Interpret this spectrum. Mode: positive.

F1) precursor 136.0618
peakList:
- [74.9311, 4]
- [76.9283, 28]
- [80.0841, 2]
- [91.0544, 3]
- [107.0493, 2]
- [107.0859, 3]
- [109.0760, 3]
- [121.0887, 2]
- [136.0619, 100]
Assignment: Ion formula probably C5H6N5+. A better scan would help confirm this. Elutes at 177 s.

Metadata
Acquired on: Q Exactive
Study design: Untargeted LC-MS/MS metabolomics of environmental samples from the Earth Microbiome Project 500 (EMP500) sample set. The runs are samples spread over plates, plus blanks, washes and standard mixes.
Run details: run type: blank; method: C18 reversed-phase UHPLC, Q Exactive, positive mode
Dataset: EMP 500 Metabolomics
Repository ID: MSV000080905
